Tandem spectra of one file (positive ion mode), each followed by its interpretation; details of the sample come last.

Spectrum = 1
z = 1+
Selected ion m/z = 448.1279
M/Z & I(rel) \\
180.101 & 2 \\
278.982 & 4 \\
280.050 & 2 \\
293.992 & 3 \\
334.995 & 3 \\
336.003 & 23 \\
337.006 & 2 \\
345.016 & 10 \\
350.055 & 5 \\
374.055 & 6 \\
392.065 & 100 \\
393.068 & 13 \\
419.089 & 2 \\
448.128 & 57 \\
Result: Reads as metal adduct ion. Estimated probability 0.50. Eluted at 4.5 min.

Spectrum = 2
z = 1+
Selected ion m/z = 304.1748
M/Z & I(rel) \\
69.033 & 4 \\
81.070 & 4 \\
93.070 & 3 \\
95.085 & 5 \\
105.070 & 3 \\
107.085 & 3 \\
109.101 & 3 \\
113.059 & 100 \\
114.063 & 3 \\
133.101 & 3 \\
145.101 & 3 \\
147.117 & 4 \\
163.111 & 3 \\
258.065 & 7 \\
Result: [M+NH4]+ of C14H22O6; best candidate, uncertain: C=C(C)C(=O)OCCOCCOCCOC(=O)C(=C)C. Estimated probability 0.68. Eluted at 4.4 min.
Peak assignments: 69.033 C4H5O+; 95.085 C7H11+; 113.059 C6H9O2+; 147.117 C11H15+
Structure candidates for C14H22O6 [M+NH4]+, most likely first: C=C(C)C(=O)OCCOCCOCCOC(=O)C(=C)C, p=0.68; something else, p=0.32

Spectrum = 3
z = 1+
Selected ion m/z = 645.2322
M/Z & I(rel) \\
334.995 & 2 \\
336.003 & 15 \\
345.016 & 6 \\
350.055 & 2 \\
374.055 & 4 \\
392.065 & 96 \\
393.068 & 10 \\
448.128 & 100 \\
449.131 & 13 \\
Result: Ion formula probably C33H39O13+. The selected precursor is its M+2 isotope peak. Eluted at 4.3 min.

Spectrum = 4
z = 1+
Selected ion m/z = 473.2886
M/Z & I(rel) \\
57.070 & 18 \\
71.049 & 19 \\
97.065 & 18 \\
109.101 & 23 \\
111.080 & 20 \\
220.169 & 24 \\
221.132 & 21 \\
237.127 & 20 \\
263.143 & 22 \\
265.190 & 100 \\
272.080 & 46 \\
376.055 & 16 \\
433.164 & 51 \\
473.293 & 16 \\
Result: Composition C28H41O6+; not identified further. This scan alone may not settle the call. Eluted at 4.4 min.

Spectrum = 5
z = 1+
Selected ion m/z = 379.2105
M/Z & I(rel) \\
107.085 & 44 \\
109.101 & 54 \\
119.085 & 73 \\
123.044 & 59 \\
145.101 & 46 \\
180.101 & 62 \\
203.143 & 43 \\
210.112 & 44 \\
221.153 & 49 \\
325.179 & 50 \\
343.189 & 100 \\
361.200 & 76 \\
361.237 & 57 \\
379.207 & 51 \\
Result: C21H31O6+; most likely C21H30O6 as [M+H]+. No structure assigned. Estimated probability 0.84. Eluted at 4.4 min.
Peak assignments: 107.085 C8H11+; 109.101 C8H13+; 119.085 C9H11+; 123.044 C7H7O2+; 145.101 C11H13+; 203.143 C14H19O+; 221.153 C14H21O2+; 325.179 C21H25O3+ (3 H2O lost); 343.189 C21H27O4+ (2 H2O lost); 361.200 C21H29O5+ (H2O lost); 379.207 C21H31O6+ (precursor)
Structure candidates for C21H30O6 [M+H]+, most likely first: Tricycloalterfurene F, CC(=CC1CC2(C)OC3=C(CC2O1)C(=O)C(O)CC3)CCCC(C)C(=O)O, p=0.07; Tricycloalterfurene E, CC(=CC1CC2(C)OC3=C(CC2O1)C(=O)CCC3O)CCCC(C)C(=O)O, p=0.03; something else, p=0.90

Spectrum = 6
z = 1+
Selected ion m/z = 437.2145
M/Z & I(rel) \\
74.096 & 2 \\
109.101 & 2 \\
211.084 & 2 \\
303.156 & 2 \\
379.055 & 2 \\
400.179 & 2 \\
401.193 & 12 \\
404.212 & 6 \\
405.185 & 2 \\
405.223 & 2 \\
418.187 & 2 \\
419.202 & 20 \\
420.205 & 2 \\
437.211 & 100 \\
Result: Losses from the precursor: 2 H2O to 401.193. By mass alone: 109.101 C8H13+, 74.096 C4H12N+. Eluted at 4.3 min.

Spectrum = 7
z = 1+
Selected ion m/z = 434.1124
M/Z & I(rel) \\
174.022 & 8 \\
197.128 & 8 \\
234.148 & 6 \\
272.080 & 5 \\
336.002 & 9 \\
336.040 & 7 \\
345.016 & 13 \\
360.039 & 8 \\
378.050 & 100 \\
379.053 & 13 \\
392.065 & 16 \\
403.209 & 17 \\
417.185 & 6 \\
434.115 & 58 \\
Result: Losses from the precursor: C3H6 to 392.065, C4H8 to 378.050. Eluted at 4.3 min.

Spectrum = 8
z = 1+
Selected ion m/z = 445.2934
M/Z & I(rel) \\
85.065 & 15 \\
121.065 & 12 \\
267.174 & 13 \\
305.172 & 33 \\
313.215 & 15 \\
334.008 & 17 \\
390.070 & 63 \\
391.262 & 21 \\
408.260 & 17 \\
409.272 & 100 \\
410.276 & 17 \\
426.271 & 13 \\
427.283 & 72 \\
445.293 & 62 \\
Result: C27H41O5+; most likely C27H40O5 as [M+H]+. No structure assigned. Estimated probability 0.79. Eluted at 4.5 min.
Peak assignments: 85.065 C5H9O+; 121.065 C8H9O+; 267.174 C19H23O+; 313.215 C21H29O2+; 391.262 C27H35O2+ (3 H2O lost); 409.272 C27H37O3+ (2 H2O lost); 427.283 C27H39O4+ (H2O lost); 445.293 C27H41O5+ (precursor)

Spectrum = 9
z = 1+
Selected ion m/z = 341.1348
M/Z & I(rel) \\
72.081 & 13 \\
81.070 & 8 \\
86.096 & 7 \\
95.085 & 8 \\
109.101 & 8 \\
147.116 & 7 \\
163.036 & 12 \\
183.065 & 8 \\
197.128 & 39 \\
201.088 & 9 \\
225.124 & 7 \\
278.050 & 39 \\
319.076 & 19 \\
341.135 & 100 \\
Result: By mass alone: 147.116 C11H15+, 109.101 C8H13+, 95.085 C7H11+, 86.096 C5H12N+, 81.070 C6H9+, 72.081 C4H10N+. Commonly read as 86.096 (leucine or isoleucine immonium), though other structures fit. Eluted at 4.4 min.

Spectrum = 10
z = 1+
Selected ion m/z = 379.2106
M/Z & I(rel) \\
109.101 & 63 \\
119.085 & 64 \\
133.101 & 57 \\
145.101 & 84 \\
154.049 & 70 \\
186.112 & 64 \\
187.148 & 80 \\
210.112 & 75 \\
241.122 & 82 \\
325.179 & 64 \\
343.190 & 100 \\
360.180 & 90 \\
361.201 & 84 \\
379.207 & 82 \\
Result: Losses from the precursor: H2O to 361.201, 2 H2O to 343.190, 3 H2O to 325.179. By mass alone: 154.049 C7H8NO3+, 145.101 C11H13+, 133.101 C10H13+, 119.085 C9H11+, 109.101 C8H13+. Eluted at 4.2 min.

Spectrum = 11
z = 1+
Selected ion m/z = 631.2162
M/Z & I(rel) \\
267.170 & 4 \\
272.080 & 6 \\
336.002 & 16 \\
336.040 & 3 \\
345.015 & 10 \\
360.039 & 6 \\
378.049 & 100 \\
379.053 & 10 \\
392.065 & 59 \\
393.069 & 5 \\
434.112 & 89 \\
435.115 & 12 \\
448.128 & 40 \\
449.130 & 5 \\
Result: Unknown. Eluted at 4.2 min.

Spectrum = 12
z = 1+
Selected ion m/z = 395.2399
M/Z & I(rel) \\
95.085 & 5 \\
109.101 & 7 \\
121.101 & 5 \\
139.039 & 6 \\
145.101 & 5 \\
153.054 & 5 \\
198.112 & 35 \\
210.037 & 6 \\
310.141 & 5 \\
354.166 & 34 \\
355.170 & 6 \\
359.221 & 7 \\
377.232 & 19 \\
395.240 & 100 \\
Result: C22H35O6+; most likely C22H34O6 as [M+H]+. No structure assigned. This scan alone may not settle the call. Estimated probability 0.79. Eluted at 4.2 min.
Peak assignments: 95.085 C7H11+; 109.101 C8H13+; 139.039 C7H7O3+; 145.101 C11H13+; 153.054 C8H9O3+; 310.141 C16H22O6+•; 359.221 C22H31O4+ (2 H2O lost); 377.232 C22H33O5+ (H2O lost); 395.240 C22H35O6+ (precursor)

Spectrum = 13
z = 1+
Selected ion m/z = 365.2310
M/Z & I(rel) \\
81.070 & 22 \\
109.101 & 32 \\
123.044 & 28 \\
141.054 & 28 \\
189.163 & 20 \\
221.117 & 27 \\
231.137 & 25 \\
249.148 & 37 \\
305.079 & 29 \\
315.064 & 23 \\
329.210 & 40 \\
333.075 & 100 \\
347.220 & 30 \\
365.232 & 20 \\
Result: C21H33O5+; most likely C21H32O5 as [M+H]+. No structure assigned. Estimated probability 0.85. Eluted at 4.3 min.
Peak assignments: 81.070 C6H9+; 109.101 C8H13+; 123.044 C7H7O2+; 141.054 C7H9O3+; 189.163 C14H21+; 221.117 C13H17O3+; 231.137 C15H19O2+; 249.148 C15H21O3+; 329.210 C21H29O3+ (2 H2O lost); 347.220 C21H31O4+ (H2O lost); 365.232 C21H33O5+ (precursor)

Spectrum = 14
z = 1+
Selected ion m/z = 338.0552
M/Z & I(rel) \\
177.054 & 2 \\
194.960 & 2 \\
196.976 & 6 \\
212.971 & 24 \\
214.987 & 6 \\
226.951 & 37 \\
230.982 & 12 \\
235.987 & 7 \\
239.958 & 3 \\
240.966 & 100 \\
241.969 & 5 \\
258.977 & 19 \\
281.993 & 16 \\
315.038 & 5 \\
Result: Reads as inorganic or metal-containing ion. Estimated probability 0.80. Eluted at 4.7 min.

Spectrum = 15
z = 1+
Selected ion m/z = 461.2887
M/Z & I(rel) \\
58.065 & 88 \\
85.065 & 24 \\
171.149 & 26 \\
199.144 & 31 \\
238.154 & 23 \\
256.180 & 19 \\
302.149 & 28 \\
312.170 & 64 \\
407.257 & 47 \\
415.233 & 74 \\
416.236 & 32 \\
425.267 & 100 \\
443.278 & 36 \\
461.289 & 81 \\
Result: C27H41O6+; most likely C27H40O6 as [M+H]+. No structure assigned. Eluted at 4.6 min.

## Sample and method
Organism or sample type: Alternaria
Instrument: Q Exactive
Study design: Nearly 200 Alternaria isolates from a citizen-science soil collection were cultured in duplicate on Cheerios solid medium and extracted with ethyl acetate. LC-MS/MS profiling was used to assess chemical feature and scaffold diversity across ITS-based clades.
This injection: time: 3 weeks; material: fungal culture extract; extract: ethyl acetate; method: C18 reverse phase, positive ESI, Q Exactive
Project: Chemical and Genetic Fungal Diversity
MassIVE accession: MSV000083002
